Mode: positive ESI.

MsmsSpectrum(Spectrum=1, PrecMz=250.0531, Z="1+", masses=np.array([79.0544,93.0699,105.0699,107.0855,108.0887,121.1011,149.0961,208.0427,222.0585,250.0531]), heights=np.array([10,9,6,36,6,11,14,16,32,100]), label=["C6H7+ (C6H5NO3S lost)","C7H9+ (C5H3NO3S lost)","C8H9+ (C4H3NO3S lost)","","","","","C10H10NO2S+ (C2H2O lost)","C11H12NO2S+ (CO lost)","C12H12NO3S+ (precursor)"])
Interpretation: Ion formula probably C12H12NO3S+. Retention 2.3 min.

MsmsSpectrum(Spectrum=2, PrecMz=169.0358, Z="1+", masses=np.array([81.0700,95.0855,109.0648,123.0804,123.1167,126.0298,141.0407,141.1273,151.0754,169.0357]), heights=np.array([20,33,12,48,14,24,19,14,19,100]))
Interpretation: Composition C5H5N4O3+; not identified further. Much of the strong signal is not assigned to this ion. Retention 2.4 min.

MsmsSpectrum(Spectrum=3, PrecMz=312.0894, Z="1+", masses=np.array([107.0492,122.0270,130.0499,134.0965,162.0914,224.0378,236.0377,239.1392,294.0791,295.0820]), heights=np.array([6,9,8,16,9,6,54,12,100,6]), label=["C7H7O+","C3H8NO2S+ (C11H10O3 lost)","C5H8NO3+ (C9H10O2S lost)","C9H12N+ (C5H6O5S lost)","C10H12NO+ (C4H6O4S lost)","C10H10NO3S+ (C4H8O2 lost)","C11H10NO3S+ (C3H8O2 lost)","","C14H16NO4S+ (H2O lost)",""])
Interpretation: Ion formula probably C14H18NO5S+. Retention 2.5 min.

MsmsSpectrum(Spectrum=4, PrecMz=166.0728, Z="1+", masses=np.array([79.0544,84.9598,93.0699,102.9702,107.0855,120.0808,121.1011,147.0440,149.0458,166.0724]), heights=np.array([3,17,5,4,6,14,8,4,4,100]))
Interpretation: Ion formula probably C6H8N5O+. This spectrum alone may not be enough to confirm it. Retention 2.3 min.

MsmsSpectrum(Spectrum=5, PrecMz=337.1400, Z="1+", masses=np.array([60.0812,85.0285,102.0550,114.0662,120.0808,133.0648,144.0656,166.0863,172.0607,177.0908]), heights=np.array([12,100,50,12,46,11,27,16,12,11]), label=["C3H10N+","C4H5O2+","C4H8NO2+","","C8H10N+","C9H9O+","C6H10NO3+ (C10H11NO3 lost)","C9H12NO2+ (C7H9NO4 lost)","C7H10NO4+ (C9H11NO2 lost)","C11H13O2+ (C5H8N2O4 lost)"])
Interpretation: Ion formula probably C16H21N2O6+. This ion alone may not settle the call. Retention 2.5 min.

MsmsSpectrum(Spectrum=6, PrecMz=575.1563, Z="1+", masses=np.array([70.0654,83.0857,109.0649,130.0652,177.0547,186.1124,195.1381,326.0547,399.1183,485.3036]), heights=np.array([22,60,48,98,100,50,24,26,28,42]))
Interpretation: Small ions: 130.0652 C9H8N+, 109.0649 C7H9O+, 83.0857 C6H11+, 70.0654 C4H8N+. Commonly read as 130.0652 (indole methylene), 70.0654 (proline immonium), though other structures fit. No formula scored well. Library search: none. Retention 2.0 min.

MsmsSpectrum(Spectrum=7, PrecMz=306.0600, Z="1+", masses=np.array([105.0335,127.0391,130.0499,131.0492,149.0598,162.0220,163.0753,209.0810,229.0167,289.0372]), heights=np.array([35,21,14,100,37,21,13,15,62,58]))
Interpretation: Small ions: 130.0499 C5H8NO3+, 127.0391 C6H7O3+. No formula scored well. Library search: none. Retention 1.1 min.

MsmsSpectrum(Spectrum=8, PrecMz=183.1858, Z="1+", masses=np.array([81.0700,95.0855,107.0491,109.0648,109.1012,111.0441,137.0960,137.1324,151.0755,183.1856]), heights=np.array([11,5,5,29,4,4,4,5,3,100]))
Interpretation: Ion formula probably C11H23N2+. Retention 2.4 min.

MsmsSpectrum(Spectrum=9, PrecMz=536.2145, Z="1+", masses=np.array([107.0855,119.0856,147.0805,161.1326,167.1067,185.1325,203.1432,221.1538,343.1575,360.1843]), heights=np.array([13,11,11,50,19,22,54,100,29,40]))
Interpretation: Mass differences fit C6H8O6 to 360.1843. Small ions: 161.1326 C12H17+, 119.0856 C9H11+, 107.0855 C8H11+. Tentative formulas, best first: C23H38NO11S+ (score 0.12, explains 100%). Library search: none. Retention 2.5 min.

MsmsSpectrum(Spectrum=10, PrecMz=173.1284, Z="1+", masses=np.array([56.9653,72.0810,76.0395,86.0965,127.1229,146.0600,150.0074,154.0863,168.0180,173.1284]), heights=np.array([21,23,14,81,29,28,100,22,38,94]), label=["","C4H10N+ (C4H7NO2 lost)","C2H6NO2+ (C6H11N lost)","C5H12N+ (C3H5NO2 lost)","C7H15N2+ (CH2O2 lost)","","","","","C8H17N2O2+ (precursor)"])
Interpretation: Likely formula C8H16N2O2 ([M+H]+, ion C8H17N2O2+). Retention 1.2 min.

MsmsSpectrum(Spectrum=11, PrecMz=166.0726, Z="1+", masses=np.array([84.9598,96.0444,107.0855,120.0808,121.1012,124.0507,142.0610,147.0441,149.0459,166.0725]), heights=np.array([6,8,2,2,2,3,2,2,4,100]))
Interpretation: Likely formula C6H7N5O ([M+H]+, ion C6H8N5O+). Retention 1.8 min.

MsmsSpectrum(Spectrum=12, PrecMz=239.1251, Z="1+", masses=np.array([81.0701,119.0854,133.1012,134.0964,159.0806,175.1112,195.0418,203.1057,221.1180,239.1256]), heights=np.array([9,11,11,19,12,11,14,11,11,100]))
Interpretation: Small ions: 134.0964 C9H12N+, 81.0701 C6H9+. No formula scored well. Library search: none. Retention 2.3 min.

MsmsSpectrum(Spectrum=13, PrecMz=199.1800, Z="1+", masses=np.array([95.0492,98.0601,105.0335,128.1070,140.1070,153.0548,154.0863,157.1337,181.1337,199.1805]), heights=np.array([6,7,31,100,51,5,21,21,6,59]), label=["C6H7O+ (C5H16N2 lost)","C5H8NO+ (C6H15N lost)","","C7H14NO+ (C4H9N lost)","C8H14NO+ (C3H9N lost)","","","C8H17N2O+ (C3H6 lost)","","C11H23N2O+ (precursor)"])
Interpretation: Ion formula probably C11H23N2O+. Retention 1.1 min.
Candidates for C11H22N2O [M+H]+, with the chance of each: N-(3-pyrrolidin-1-ylpropyl)butanamide, CCCC(=O)NCCCN1CCCC1, p=10% | other, p=90%

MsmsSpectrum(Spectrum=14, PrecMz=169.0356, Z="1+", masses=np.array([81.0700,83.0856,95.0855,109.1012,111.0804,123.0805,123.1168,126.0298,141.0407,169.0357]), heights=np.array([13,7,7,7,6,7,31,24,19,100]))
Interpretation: Composition C5H5N4O3+; not identified further. Retention 2.0 min.

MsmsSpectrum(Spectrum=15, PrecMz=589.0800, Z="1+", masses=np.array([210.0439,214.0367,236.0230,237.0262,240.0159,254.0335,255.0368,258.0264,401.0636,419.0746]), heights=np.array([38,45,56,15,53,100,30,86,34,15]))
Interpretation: Tentative formulas, best first: C22H25N2O13S2+ (score 0.34, explains 100%). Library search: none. Retention 1.2 min.

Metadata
Organism or sample type: Homo sapiens
Acquired on: Q Exactive
Sample: method: C18 positive ESI, Q Exactive; material: urine; extract: methanol; clinical group: healthy
Dataset: Amerindians UrbanizationGradient
Repository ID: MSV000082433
